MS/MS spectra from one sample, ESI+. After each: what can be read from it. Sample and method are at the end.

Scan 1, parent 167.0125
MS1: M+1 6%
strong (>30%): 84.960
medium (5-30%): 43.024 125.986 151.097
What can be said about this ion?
Reads as inorganic or metal-containing ion. (p = 0.65). Eluted at 13.0 min. Energy setting: 50.

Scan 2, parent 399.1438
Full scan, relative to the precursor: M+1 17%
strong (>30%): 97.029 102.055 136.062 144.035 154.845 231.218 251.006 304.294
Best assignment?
Tentatively S-adenosyl-L-methionine, C[S+](CCC(N)C(=O)O)CC1OC(n2cnc3c(N)ncnc32)C(O)C1O (C15H23N6O5S, [M]+). Class: 5'-deoxyribonucleosides. (p = 0.59). Eluted at 13.0 min. Energy setting: 50.
Structure candidates, most likely first: S-adenosyl-L-methionine, C[S+](CCC(N)C(=O)O)CC1OC(n2cnc3c(N)ncnc32)C(O)C1O as [M]+ (0.59); C[S+](CCC(N)C(=O)O)CC1OC(n2cnc3c(N)ncnc32)C(O)C1[O-] as [M+H]+ (0.04); not listed (0.37)
Annotated peaks: m/z 97.029 C5H5O2+; m/z 102.055 C4H8NO2+; m/z 136.062 C5H6N5+

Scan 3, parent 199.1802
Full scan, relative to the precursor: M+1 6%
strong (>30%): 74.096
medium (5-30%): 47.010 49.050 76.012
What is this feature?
Ion C11H23N2O+, likely [M+H]+ of C11H22N2O; structure open. (p = 0.72). Eluted at 13.0 min. Energy setting: 50.
Annotated peaks: m/z 74.096 C4H12N+

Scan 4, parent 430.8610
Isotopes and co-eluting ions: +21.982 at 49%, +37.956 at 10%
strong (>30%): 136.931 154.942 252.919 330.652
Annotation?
Reads as inorganic or metal-containing ion. This scan alone may not settle the call. (p = 0.78). Eluted at 13.0 min. Energy setting: 50.

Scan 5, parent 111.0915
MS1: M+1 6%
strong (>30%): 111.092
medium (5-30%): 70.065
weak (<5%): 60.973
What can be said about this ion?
The ion is C6H11N2+. This scan alone may not settle the call. (p = 0.97). Eluted at 13.1 min. Energy setting: 50.
Annotated peaks: m/z 70.065 C4H8N+; m/z 111.092 C6H11N2+ precursor

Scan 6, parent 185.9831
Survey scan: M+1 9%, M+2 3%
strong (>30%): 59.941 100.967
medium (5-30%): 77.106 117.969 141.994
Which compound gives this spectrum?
Reads as inorganic or metal-containing ion. (p = 0.80). Eluted at 13.1 min. Energy setting: 50.

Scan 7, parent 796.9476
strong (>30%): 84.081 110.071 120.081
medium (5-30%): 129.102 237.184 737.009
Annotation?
By mass alone: 129.102 C6H13N2O+, 120.081 C8H10N+, 110.071 C5H8N3+, 84.081 C5H10N+. Often a marker: 120.081 (phenylalanine immonium), 110.071 (histidine immonium), 84.081 (lysine or pipecolate immonium); isomers are possible. No confident formula. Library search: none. The spectrum may be mixed. Eluted at 13.1 min. Energy setting: 50.

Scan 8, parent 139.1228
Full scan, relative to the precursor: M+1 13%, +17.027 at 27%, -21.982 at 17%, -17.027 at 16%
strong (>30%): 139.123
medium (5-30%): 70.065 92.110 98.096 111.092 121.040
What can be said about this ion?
The ion is C8H15N2+. (p = 0.99). Eluted at 13.1 min. Energy setting: 50.
Annotated peaks: m/z 70.065 C4H8N+; m/z 98.096 C6H12N+; m/z 111.092 C6H11N2+; m/z 139.123 C8H15N2+ precursor

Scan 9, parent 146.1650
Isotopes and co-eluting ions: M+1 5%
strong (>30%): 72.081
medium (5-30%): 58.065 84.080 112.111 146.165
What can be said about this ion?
Likely spermidine, NCCCCNCCCN or a close isomer (C7H19N3, [M+H]+). Class: Organonitrogen compounds. (p = 0.84). Eluted at 13.1 min. Energy setting: 50.
Structure candidates for C7H19N3 [M+H]+, most likely first: spermidine, NCCCCNCCCN (0.45); not listed (0.55)
Annotated peaks: m/z 58.065 C3H8N+; m/z 72.081 C4H10N+; m/z 146.165 C7H20N3+ precursor

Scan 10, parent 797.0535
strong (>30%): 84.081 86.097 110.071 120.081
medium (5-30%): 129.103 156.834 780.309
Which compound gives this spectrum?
By mass alone: 129.103 C6H13N2O+, 120.081 C8H10N+, 110.071 C5H8N3+, 86.097 C5H12N+, 84.081 C5H10N+. Often a marker: 120.081 (phenylalanine immonium), 110.071 (histidine immonium), 86.097 (leucine or isoleucine immonium); isomers are possible. No confident formula. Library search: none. Eluted at 13.1 min. Energy setting: 50.

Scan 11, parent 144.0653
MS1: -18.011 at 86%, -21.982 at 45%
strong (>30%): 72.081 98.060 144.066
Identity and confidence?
Ion C6H10NO3+, likely [M+H]+ of C6H9NO3; structure open. This scan alone may not settle the call. (p = 0.80). Eluted at 13.1 min. Energy setting: 50.
Structure candidates for C6H9NO3 [M+H]+, most likely first: Trimethadione, CN1C(=O)OC(C)(C)C1=O (0.35); not listed (0.65)
Annotated peaks: m/z 72.081 C4H10N+; m/z 98.060 C5H8NO+; m/z 144.066 C6H10NO3+ precursor

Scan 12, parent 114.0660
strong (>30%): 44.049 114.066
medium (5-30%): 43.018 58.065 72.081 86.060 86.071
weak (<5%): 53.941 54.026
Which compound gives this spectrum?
Likely Creatinine, CN1CC(=O)NC1=N (C4H7N3O, [M+H]+). Class: Carboxylic acids and derivatives. (p = 0.87). Eluted at 13.1 min. Energy setting: 50.
Structure candidates for C4H7N3O [M+H]+, most likely first: Creatinine, CN1CC(=O)NC1=N (0.87); not listed (0.13)
Annotated peaks: m/z 43.018 C2H3O+; m/z 44.049 C2H6N+; m/z 58.065 C3H8N+; m/z 86.071 C3H8N3+; m/z 114.066 C4H8N3O+ precursor

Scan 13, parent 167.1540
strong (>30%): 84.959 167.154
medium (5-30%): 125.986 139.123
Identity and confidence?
Reads as inorganic or metal-containing ion. (p = 0.80) The spectrum may be mixed. Eluted at 13.1 min. Energy setting: 50.

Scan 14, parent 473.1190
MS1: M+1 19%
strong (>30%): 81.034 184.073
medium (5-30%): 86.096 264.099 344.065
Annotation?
Ion C14H27N4O10P2+, likely [M+H]+ of C14H26N4O10P2; structure open. Class: Organooxygen compounds. (p = 0.78). Eluted at 13.1 min. Energy setting: 50.
Structure candidates for C14H26N4O10P2 [M+H]+, most likely first: C[N+](C)(C)CCOP(=O)(O)OP(=O)([O-])OCC1OC(n2ccc(N)nc2=O)CC1O (0.31); not listed (0.69)
Annotated peaks: m/z 81.034 C5H5O+; m/z 86.096 C5H12N+; m/z 184.073 C5H15NO4P+; m/z 264.099 C10H19NO5P+; m/z 344.065 C12H15N3O7P+

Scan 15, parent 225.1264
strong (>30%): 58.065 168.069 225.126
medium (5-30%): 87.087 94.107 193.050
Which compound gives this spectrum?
Ion C8H21N2O3S+, likely [M+H]+ of C8H20N2O3S; structure open. (p = 0.79). Eluted at 13.1 min. Energy setting: 50.
Annotated peaks: m/z 58.065 C3H8N+; m/z 168.069 C5H14NO3S+; m/z 225.126 C8H21N2O3S+ precursor

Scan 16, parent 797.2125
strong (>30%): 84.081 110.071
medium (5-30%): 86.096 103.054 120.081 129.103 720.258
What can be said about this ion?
By mass alone: 129.103 C6H13N2O+, 120.081 C8H10N+, 110.071 C5H8N3+, 103.054 C8H7+, 86.096 C5H12N+, 84.081 C5H10N+. Often a marker: 120.081 (phenylalanine immonium), 110.071 (histidine immonium), 86.096 (leucine or isoleucine immonium); isomers are possible. No confident formula. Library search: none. Eluted at 13.1 min. Energy setting: 50.

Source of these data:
Source: Homo sapiens (uninfected)
MS platform: Thermo Orbitrap Exploris 240
Treatment: vehicle (DMSO)
Time: 8 h
Material: red blood cells
Health: uninfected
This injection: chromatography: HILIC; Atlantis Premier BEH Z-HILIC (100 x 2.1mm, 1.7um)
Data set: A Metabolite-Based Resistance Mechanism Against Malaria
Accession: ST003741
